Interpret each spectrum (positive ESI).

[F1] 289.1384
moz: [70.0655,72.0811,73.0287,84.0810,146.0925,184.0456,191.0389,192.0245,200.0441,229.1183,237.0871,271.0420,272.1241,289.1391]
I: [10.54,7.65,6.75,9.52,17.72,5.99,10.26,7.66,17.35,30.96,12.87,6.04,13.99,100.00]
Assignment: Best ion formula, uncertain: C12H21N2O6+. A better scan would help confirm this. Confidence 0.74. It comes off at 19 s.
Peak assignments: 70.0655 C4H8N+ | 72.0811 C4H10N+ | 73.0287 C3H5O2+ | 84.0810 C5H10N+ | 229.1183 C10H17N2O4+ (loss of C2H4O2) | 237.0871 C11H13N2O4+ (loss of CH8O2) | 289.1391 C12H21N2O6+ precursor

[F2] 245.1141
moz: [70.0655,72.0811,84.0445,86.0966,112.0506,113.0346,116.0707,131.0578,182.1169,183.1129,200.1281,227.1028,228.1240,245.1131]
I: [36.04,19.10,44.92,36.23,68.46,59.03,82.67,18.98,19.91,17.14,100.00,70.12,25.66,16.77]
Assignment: Ion formula C10H17N2O5+; adduct and structure open. Confidence 1.00. It comes off at 23 s.
Peak assignments: 70.0655 C4H8N+ (loss of C6H9NO5) | 72.0811 C4H10N+ (loss of C6H7NO5) | 84.0445 C4H6NO+ (loss of C6H11NO4) | 86.0966 C5H12N+ (loss of C5H5NO5) | 113.0346 C4H5N2O2+ (loss of C6H12O3) | 116.0707 C5H10NO2+ (loss of C5H7NO3) | 183.1129 C9H15N2O2+ (loss of CH2O3) | 227.1028 C10H15N2O4+ (loss of H2O) | 245.1131 C10H17N2O5+ precursor

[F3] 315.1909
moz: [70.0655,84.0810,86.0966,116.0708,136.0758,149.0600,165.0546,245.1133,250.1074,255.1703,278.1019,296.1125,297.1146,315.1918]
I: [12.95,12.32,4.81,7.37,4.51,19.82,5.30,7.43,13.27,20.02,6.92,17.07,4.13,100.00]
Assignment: Best ion formula, uncertain: C15H27N2O5+. Another ion of the same compound would help confirm this. Confidence 0.57. It comes off at 29 s.
Peak assignments: 70.0655 C4H8N+ | 84.0810 C5H10N+ | 86.0966 C5H12N+ | 116.0708 C5H10NO2+ (loss of C10H17NO3) | 136.0758 C8H10NO+ (loss of C7H17NO4) | 149.0600 C9H9O2+ (loss of C6H18N2O3) | 165.0546 C9H9O3+ (loss of C6H18N2O2) | 245.1133 C10H17N2O5+ (loss of C5H10) | 255.1703 C13H23N2O3+ (loss of C2H4O2) | 315.1918 C15H27N2O5+ precursor

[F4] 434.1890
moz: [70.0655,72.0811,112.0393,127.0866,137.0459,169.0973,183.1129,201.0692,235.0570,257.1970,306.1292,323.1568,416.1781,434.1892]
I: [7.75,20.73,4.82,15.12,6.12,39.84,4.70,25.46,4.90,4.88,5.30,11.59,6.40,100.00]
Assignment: Ion C17H32N5O4S2+, likely [M+H]+ of C17H31N5O4S2; structure open. Confidence 0.87. It comes off at 26 s.
Peak assignments: 70.0655 C4H8N+ | 72.0811 C4H10N+ | 112.0393 C5H6NO2+ | 127.0866 C6H11N2O+ | 169.0973 C8H13N2O2+ | 183.1129 C9H15N2O2+ | 257.1970 C12H25N4O2+ (loss of C5H7NO2S2) | 306.1292 C12H24N3O2S2+ (loss of C5H8N2O2) | 323.1568 C12H27N4O2S2+ (loss of C5H5NO2) | 416.1781 C17H30N5O3S2+ (loss of H2O) | 434.1892 C17H32N5O4S2+ precursor

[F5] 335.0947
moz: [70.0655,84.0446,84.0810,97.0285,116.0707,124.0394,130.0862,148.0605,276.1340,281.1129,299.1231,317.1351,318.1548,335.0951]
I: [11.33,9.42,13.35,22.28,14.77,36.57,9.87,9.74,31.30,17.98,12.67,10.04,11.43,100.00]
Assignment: Fragments with one fitting formula: 124.0394 C6H6NO2+, 116.0707 C5H10NO2+, 97.0285 C5H5O2+, 84.0810 C5H10N+, 84.0446 C4H6NO+, 70.0655 C4H8N+. It comes off at 20 s.

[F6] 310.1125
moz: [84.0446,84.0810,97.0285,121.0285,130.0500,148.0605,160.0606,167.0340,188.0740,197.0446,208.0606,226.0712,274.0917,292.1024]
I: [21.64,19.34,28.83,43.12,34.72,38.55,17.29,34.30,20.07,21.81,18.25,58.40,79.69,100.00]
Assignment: [M+H]+ of C11H19NO9; best candidate, uncertain: N-acetylneuraminate, CC(=O)NC1C(O)CC(O)(C(=O)O)OC1C(O)C(O)CO. Confidence 0.60. It comes off at 20 s.
Peak assignments: 84.0446 C4H6NO+ | 84.0810 C5H10N+ | 97.0285 C5H5O2+ | 121.0285 C7H5O2+ (loss of C4H15NO7) | 130.0500 C5H8NO3+ (loss of C6H12O6) | 148.0605 C5H10NO4+ (loss of C6H10O5) | 160.0606 C6H10NO4+ (loss of C5H10O5) | 167.0340 C8H7O4+ (loss of C3H13NO5) | 197.0446 C9H9O5+ (loss of C2H11NO4) | 208.0606 C10H10NO4+ (loss of CH10O5) | 226.0712 C10H12NO5+ (loss of CH8O4) | 274.0917 C11H16NO7+ (loss of 2 H2O) | 292.1024 C11H18NO8+ (loss of H2O)
Chance of each structure for C11H19NO9 [M+H]+: N-acetylneuraminate, CC(=O)NC1C(O)CC(O)(C(=O)O)OC1C(O)C(O)CO: 0.60 | Aceneuramic acid, CC(=O)NC(C(O)CC(=O)C(=O)O)C(O)C(O)C(O)CO: 0.08 | CC(=O)NC(C(O)C(O)CO)C1OC(O)(C(=O)O)CC1O: 0.04 | CC(=O)NC1C(O)CC2(OC1C(O)C(O)CO)OC2(O)O: 0.03 | something else: 0.25

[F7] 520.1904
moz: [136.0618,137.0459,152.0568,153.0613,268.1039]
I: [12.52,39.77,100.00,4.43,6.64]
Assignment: Fragments with one fitting formula: 137.0459 C5H5N4O+, 136.0618 C5H6N5+. Candidate ion formulas, none certain: C19H30N5O12+ (score 0.08, explains 100%). It comes off at 26 s.

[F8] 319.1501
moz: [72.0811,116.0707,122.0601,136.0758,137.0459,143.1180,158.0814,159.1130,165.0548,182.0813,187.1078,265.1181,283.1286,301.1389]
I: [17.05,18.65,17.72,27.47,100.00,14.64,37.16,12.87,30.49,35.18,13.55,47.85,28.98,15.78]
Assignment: Ion C13H23N2O7+, likely [M+H]+ of C13H22N2O7; structure open. A better scan would help confirm this. Confidence 0.82. It comes off at 23 s.
Peak assignments: 72.0811 C4H10N+ | 116.0707 C5H10NO2+ | 122.0601 C7H8NO+ (loss of C6H15NO6) | 136.0758 C8H10NO+ (loss of C5H13NO6) | 143.1180 C7H15N2O+ (loss of C6H8O6) | 158.0814 C7H12NO3+ (loss of C6H11NO4) | 159.1130 C7H15N2O2+ (loss of C6H8O5) | 165.0548 C9H9O3+ (loss of C4H14N2O4) | 182.0813 C9H12NO3+ (loss of C4H11NO4) | 187.1078 C8H15N2O3+ (loss of C5H8O4) | 265.1181 C13H17N2O4+ (loss of 3 H2O) | 283.1286 C13H19N2O5+ (loss of 2 H2O) | 301.1389 C13H21N2O6+ (loss of H2O)

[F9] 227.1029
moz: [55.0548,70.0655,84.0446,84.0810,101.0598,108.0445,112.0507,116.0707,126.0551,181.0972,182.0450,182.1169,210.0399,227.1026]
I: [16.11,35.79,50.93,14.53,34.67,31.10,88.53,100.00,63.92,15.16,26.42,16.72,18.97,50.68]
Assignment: Ion C10H15N2O4+, likely [M+H]+ of C10H14N2O4; structure open. Confidence 0.80. It comes off at 23 s.
Peak assignments: 55.0548 C4H7+ (loss of C6H8N2O4) | 70.0655 C4H8N+ (loss of C6H7NO4) | 84.0446 C4H6NO+ (loss of C6H9NO3) | 84.0810 C5H10N+ (loss of C5H5NO4) | 101.0598 C5H9O2+ (loss of C5H6N2O2) | 108.0445 C6H6NO+ (loss of C4H9NO3) | 116.0707 C5H10NO2+ (loss of C5H5NO2) | 126.0551 C6H8NO2+ (loss of C4H7NO2) | 181.0972 C9H13N2O2+ (loss of CH2O2) | 182.0450 C8H8NO4+ (loss of C2H7N) | 227.1026 C10H15N2O4+ precursor

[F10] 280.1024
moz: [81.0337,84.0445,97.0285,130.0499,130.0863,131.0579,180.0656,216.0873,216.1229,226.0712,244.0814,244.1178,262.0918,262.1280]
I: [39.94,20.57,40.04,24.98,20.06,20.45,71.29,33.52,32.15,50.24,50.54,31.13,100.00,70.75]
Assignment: Ion C10H18NO8+, likely [M+H]+ of C10H17NO8; structure open. A better scan would help confirm this. Confidence 0.85. It comes off at 20 s.
Peak assignments: 81.0337 C5H5O+ (loss of C5H13NO7) | 84.0445 C4H6NO+ (loss of C6H12O7) | 97.0285 C5H5O2+ (loss of C5H13NO6) | 130.0499 C5H8NO3+ (loss of C5H10O5) | 130.0863 C6H12NO2+ (loss of C4H6O6) | 180.0656 C9H10NO3+ (loss of CH8O5) | 216.0873 C9H14NO5+ (loss of CH2O2 + H2O) | 226.0712 C10H12NO5+ (loss of 3 H2O) | 244.0814 C10H14NO6+ (loss of 2 H2O) | 262.0918 C10H16NO7+ (loss of H2O)
Chance of each structure for C10H17NO8 [M+H]+: O=C(O)CCC(NCC1(O)OCC(O)C1O)C(=O)O (in silico): 0.06 | O=C(O)CCC(NCC(=O)C(O)C(O)CO)C(=O)O (in silico): 0.03 | NC(CCC(=O)O)C(=O)OCC1OC(O)C(O)C1O: 0.03 | something else: 0.88

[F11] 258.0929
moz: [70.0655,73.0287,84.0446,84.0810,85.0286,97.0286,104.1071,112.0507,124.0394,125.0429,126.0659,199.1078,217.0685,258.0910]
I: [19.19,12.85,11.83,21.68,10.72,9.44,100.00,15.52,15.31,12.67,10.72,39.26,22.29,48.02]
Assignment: Fragments with one fitting formula: 85.0286 C4H5O2+, 84.0810 C5H10N+, 84.0446 C4H6NO+, 73.0287 C3H5O2+, 70.0655 C4H8N+. It comes off at 19 s.

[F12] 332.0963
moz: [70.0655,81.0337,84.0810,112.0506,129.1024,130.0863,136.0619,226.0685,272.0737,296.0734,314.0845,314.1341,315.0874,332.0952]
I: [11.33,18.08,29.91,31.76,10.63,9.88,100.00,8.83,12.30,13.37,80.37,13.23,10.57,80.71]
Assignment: Ion C11H19NNaO9+, likely [M+Na]+ of C11H19NO9; structure open. It comes off at 19 s.

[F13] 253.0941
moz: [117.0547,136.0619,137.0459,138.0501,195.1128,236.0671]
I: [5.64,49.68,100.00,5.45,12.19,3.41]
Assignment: [M+H]+ of C10H12N4O4; best candidate, uncertain: Deoxyinosine, O=c1[nH]cnc2c1ncn2C1CC(O)C(CO)O1. Confidence 0.59. It comes off at 29 s.
Peak assignments: 117.0547 C5H9O3+ (loss of C5H4N4O) | 137.0459 C5H5N4O+ (loss of C5H8O3)
Chance of each structure for C10H12N4O4 [M+H]+: Deoxyinosine, O=c1[nH]cnc2c1ncn2C1CC(O)C(CO)O1: 0.59 | something else: 0.41

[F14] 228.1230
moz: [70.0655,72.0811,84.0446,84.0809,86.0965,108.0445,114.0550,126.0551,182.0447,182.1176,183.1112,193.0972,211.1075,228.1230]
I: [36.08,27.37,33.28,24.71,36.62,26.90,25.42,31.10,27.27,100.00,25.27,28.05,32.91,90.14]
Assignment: Ion C11H18NO4+, likely [M+H]+ of C11H17NO4; structure open. Confidence 0.83. It comes off at 26 s.
Peak assignments: 70.0655 C4H8N+ (loss of C7H10O4) | 72.0811 C4H10N+ (loss of C7H8O4) | 84.0446 C4H6NO+ (loss of C7H12O3) | 84.0809 C5H10N+ (loss of C6H8O4) | 86.0965 C5H12N+ (loss of C6H6O4) | 108.0445 C6H6NO+ (loss of C5H12O3) | 114.0550 C5H8NO2+ (loss of C6H10O2) | 126.0551 C6H8NO2+ (loss of C5H10O2) | 182.1176 C10H16NO2+ (loss of CH2O2) | 228.1230 C11H18NO4+ precursor

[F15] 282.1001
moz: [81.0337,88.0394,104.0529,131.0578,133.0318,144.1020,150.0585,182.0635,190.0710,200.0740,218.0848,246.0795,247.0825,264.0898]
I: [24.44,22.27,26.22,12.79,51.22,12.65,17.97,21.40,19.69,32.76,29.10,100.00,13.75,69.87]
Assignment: Ion C10H20NO6S+, likely [M+H]+ of C10H19NO6S; structure open. Confidence 0.86. It comes off at 23 s.
Peak assignments: 81.0337 C5H5O+ | 88.0394 C3H6NO2+ (loss of C7H14O4S) | 104.0529 C4H10NS+ (loss of C6H10O6) | 133.0318 C5H9O2S+ (loss of C5H11NO4) | 144.1020 C7H14NO2+ (loss of C3H6O4S) | 150.0585 C5H12NO2S+ (loss of C5H8O4) | 182.0635 C9H12NOS+ (loss of CH8O5) | 190.0710 C7H12NO5+ (loss of C3H8OS) | 200.0740 C9H14NO2S+ (loss of CH6O4) | 218.0848 C9H16NO3S+ (loss of CH2O2 + H2O) | 246.0795 C10H16NO4S+ (loss of 2 H2O) | 264.0898 C10H18NO5S+ (loss of H2O)
Chance of each structure for C10H19NO6S [M+H]+: CSCCC(NCC(=O)C(O)C(O)CO)C(=O)O: 0.12 | something else: 0.88

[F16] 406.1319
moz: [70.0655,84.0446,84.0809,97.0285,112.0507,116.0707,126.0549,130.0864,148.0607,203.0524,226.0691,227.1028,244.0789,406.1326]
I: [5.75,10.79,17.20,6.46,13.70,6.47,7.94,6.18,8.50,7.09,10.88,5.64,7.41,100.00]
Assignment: Likely Gal.beta.1-4GlcNAc, CC(=O)NC1C(O)OC(CO)C(OC2OC(CO)C(O)C(O)C2O)C1O or a close isomer (C14H25NO11, [M+Na]+). Confidence 0.72. It comes off at 20 s.
Peak assignments: 70.0655 C4H8N+ | 84.0446 C4H6NO+ | 84.0809 C5H10N+ | 97.0285 C5H5O2+ | 116.0707 C5H10NO2+ | 126.0549 C6H8NO2+ | 130.0864 C6H12NO2+ | 148.0607 C5H10NO4+ | 203.0524 C6H12NaO6+ | 226.0691 C8H13NNaO5+ (loss of C6H12O6) | 244.0789 C8H15NNaO6+ (loss of C6H10O5) | 406.1326 C14H25NNaO11+ precursor

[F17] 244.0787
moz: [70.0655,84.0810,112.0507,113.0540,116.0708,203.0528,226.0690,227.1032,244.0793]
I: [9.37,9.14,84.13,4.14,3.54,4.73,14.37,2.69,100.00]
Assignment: Ion C8H15NNaO6+, likely [M+Na]+ of C8H15NO6; structure open. It comes off at 18 s.

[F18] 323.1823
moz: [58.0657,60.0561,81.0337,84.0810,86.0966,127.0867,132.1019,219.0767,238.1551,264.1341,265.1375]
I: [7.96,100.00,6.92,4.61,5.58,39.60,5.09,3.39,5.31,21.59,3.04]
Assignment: Best ion formula, uncertain: C14H23N6O3+. Confidence 0.58. It comes off at 25 s.
Peak assignments: 58.0657 C3H8N+ | 81.0337 C5H5O+ | 84.0810 C5H10N+ | 86.0966 C5H12N+ | 127.0867 C6H11N2O+ (loss of C8H12N4O2) | 132.1019 C6H14NO2+ (loss of C8H9N5O) | 238.1551 C12H20N3O2+ (loss of C2H3N3O) | 264.1341 C13H18N3O3+ (loss of CH5N3)

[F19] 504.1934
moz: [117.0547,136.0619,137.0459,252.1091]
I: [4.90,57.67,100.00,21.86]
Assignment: Best ion formula, uncertain: C18H34NO15+. A better scan would help confirm this. It comes off at 26 s.

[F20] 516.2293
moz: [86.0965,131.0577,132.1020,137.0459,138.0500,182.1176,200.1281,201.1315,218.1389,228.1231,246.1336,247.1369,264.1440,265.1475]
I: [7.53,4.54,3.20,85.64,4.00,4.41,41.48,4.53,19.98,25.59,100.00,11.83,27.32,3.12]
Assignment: Best ion formula, uncertain: C21H34N5O10+. Another ion of the same compound would help confirm this. Confidence 0.59. It comes off at 27 s.
Peak assignments: 86.0965 C5H12N+ | 137.0459 C5H5N4O+ | 182.1176 C10H16NO2+ | 200.1281 C10H18NO3+ | 218.1389 C10H20NO4+ | 228.1231 C11H18NO4+ | 246.1336 C11H20NO5+ | 264.1440 C11H22NO6+

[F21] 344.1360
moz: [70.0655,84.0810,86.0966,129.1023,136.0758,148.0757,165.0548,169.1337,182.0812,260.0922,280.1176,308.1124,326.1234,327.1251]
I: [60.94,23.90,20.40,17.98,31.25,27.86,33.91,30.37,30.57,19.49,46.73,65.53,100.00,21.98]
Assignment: Likely N-Fructosyl tyrosine, O=C(O)C(Cc1ccc(O)cc1)NCC1(O)OC(CO)C(O)C1O or a close isomer (C15H21NO8, [M+H]+). Confidence 0.87. It comes off at 25 s.
Peak assignments: 70.0655 C4H8N+ | 84.0810 C5H10N+ | 86.0966 C5H12N+ | 136.0758 C8H10NO+ | 148.0757 C9H10NO+ (loss of C6H12O7) | 165.0548 C9H9O3+ (loss of C6H13NO5) | 182.0812 C9H12NO3+ (loss of C6H10O5) | 260.0922 C14H14NO4+ (loss of CH8O4) | 280.1176 C14H18NO5+ (loss of CH2O2 + H2O) | 308.1124 C15H18NO6+ (loss of 2 H2O) | 326.1234 C15H20NO7+ (loss of H2O)
Chance of each structure for C15H21NO8 [M+H]+: N-Fructosyl tyrosine, O=C(O)C(Cc1ccc(O)cc1)NCC1(O)OC(CO)C(O)C1O: 0.27 | N-(1-deoxy-fructopyranos-1-yl)-tyrosine betaine, O=C(O)C(Cc1ccc(O)cc1)NCC1(O)OCC(O)C(O)C1O: 0.15 | O=C(O)C(Cc1ccc(O)cc1)NCC(=O)C(O)C(O)C(O)CO: 0.03 | something else: 0.55

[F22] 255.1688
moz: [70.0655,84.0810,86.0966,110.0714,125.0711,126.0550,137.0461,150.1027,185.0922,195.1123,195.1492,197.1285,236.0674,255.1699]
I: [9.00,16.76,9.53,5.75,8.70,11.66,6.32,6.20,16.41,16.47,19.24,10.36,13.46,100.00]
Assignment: Fragments with one fitting formula: 125.0711 C6H9N2O+, 86.0966 C5H12N+, 84.0810 C5H10N+, 70.0655 C4H8N+. It comes off at 30 s.

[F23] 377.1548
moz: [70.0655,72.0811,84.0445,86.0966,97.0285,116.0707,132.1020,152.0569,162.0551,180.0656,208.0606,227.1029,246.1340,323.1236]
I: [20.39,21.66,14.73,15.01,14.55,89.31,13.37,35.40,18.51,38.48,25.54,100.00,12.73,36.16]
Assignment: Losses from the precursor: 3 H2O to 323.1236. Fragments with one fitting formula: 132.1020 C6H14NO2+, 116.0707 C5H10NO2+, 97.0285 C5H5O2+, 86.0966 C5H12N+, 84.0445 C4H6NO+, 72.0811 C4H10N+, 70.0655 C4H8N+. It comes off at 24 s.

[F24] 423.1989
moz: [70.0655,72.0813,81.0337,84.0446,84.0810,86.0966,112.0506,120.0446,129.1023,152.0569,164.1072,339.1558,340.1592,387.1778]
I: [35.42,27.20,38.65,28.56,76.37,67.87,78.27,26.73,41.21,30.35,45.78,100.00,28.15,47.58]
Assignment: Tentatively N-Fructosyl isoleucylglutamate, CCC(C)C(NCC1(O)OCC(O)C(O)C1O)C(=O)NC(CCC(=O)O)C(=O)O or a related isomer (C17H30N2O10, [M+H]+). Confidence 0.56. It comes off at 31 s.
Peak assignments: 70.0655 C4H8N+ | 72.0813 C4H10N+ | 81.0337 C5H5O+ | 84.0446 C4H6NO+ | 84.0810 C5H10N+ | 86.0966 C5H12N+ | 120.0446 C7H6NO+ | 129.1023 C6H13N2O+ | 164.1072 C10H14NO+ | 339.1558 C16H23N2O6+ (loss of CH8O4) | 387.1778 C17H27N2O8+ (loss of 2 H2O)
Chance of each structure for C17H30N2O10 [M+H]+: N-Fructosyl isoleucylglutamate, CCC(C)C(NCC1(O)OCC(O)C(O)C1O)C(=O)NC(CCC(=O)O)C(=O)O: 0.20 | CC(C)CC(NCC(=O)C(O)C(O)C(O)CO)C(=O)NC(CCC(=O)O)C(=O)O (in silico): 0.06 | something else: 0.74

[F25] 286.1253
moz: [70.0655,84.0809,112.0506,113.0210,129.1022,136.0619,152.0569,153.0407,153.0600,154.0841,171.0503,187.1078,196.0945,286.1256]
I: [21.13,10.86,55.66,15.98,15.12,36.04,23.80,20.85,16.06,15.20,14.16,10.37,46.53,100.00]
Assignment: Best ion formula, uncertain: C11H21NNaO6+. Another ion of the same compound would help confirm this. Confidence 0.68. It comes off at 26 s.
Peak assignments: 70.0655 C4H8N+ | 84.0809 C5H10N+ | 113.0210 C3H6NaO3+ (loss of C8H15NO3) | 154.0841 C6H13NNaO2+ (loss of C5H8O4) | 196.0945 C8H15NNaO3+ (loss of C3H6O3) | 286.1256 C11H21NNaO6+ precursor

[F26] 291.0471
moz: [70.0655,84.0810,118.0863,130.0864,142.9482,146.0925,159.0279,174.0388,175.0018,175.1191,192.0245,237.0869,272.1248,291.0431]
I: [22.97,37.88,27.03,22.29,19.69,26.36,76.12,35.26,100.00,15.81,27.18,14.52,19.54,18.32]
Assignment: Fragments with one fitting formula: 130.0864 C6H12NO2+, 84.0810 C5H10N+, 70.0655 C4H8N+. It comes off at 18 s.

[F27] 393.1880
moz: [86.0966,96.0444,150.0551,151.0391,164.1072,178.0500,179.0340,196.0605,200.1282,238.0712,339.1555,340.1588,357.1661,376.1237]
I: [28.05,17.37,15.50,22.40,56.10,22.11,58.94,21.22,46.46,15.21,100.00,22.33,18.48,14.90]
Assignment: Best ion formula, uncertain: C16H29N2O9+. Confidence 0.59. It comes off at 28 s.
Peak assignments: 86.0966 C5H12N+ | 96.0444 C5H6NO+ | 150.0551 C8H8NO2+ | 151.0391 C8H7O3+ | 164.1072 C10H14NO+ | 178.0500 C9H8NO3+ | 179.0340 C9H7O4+ | 196.0605 C9H10NO4+ (loss of C7H19NO5) | 200.1282 C10H18NO3+ (loss of C6H11NO6) | 339.1555 C16H23N2O6+ (loss of 3 H2O) | 357.1661 C16H25N2O7+ (loss of 2 H2O)
Chance of each structure for C16H28N2O9 [M+H]+: CCCCC(=O)NCC(O)C(O)C1OC(O)(C(=O)O)CC(O)C1NC(C)=O: 0.19 | CCC(C)C(=O)NCC(O)C(O)C1OC(O)(C(=O)O)CC(O)C1NC(C)=O: 0.05 | something else: 0.76

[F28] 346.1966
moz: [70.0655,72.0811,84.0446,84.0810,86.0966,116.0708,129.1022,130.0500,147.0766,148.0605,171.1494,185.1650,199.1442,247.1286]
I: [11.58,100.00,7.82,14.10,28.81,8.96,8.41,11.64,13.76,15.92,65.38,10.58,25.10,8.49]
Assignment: Tentatively Val-Val-Glu, CC(C)C(N)C(=O)NC(C(=O)NC(CCC(=O)O)C(=O)O)C(C)C or a related isomer (C15H27N3O6, [M+H]+). Confidence 0.51. It comes off at 29 s.
Peak assignments: 70.0655 C4H8N+ | 72.0811 C4H10N+ | 84.0446 C4H6NO+ | 84.0810 C5H10N+ | 86.0966 C5H12N+ | 116.0708 C5H10NO2+ | 129.1022 C6H13N2O+ | 130.0500 C5H8NO3+ | 147.0766 C5H11N2O3+ (loss of C10H17NO3) | 148.0605 C5H10NO4+ (loss of C10H18N2O2) | 171.1494 C9H19N2O+ (loss of C6H9NO5) | 185.1650 C10H21N2O+ (loss of C5H7NO5) | 199.1442 C10H19N2O2+ (loss of C5H9NO4) | 247.1286 C10H19N2O5+ (loss of C5H9NO)

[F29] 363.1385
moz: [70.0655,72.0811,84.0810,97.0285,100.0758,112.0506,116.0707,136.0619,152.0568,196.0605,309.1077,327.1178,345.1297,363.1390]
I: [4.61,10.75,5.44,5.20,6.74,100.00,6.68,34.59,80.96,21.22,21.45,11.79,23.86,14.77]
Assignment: Losses from the precursor: 2 H2O to 327.1178, 3 H2O to 309.1077. Fragments with one fitting formula: 136.0619 C5H6N5+, 116.0707 C5H10NO2+, 112.0506 C4H6N3O+, 100.0758 C5H10NO+, 97.0285 C5H5O2+, 84.0810 C5H10N+, 72.0811 C4H10N+. Candidate ion formulas, none certain: C13H20N6NaO5+ (score 0.15, explains 97%). It comes off at 22 s.

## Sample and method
Source: Mus musculus
Mass spectrometer: Q Exactive
Material: feces
Method: C18 UHPLC, Q Exactive, positive mode
Strain: C57BL/6N
Project: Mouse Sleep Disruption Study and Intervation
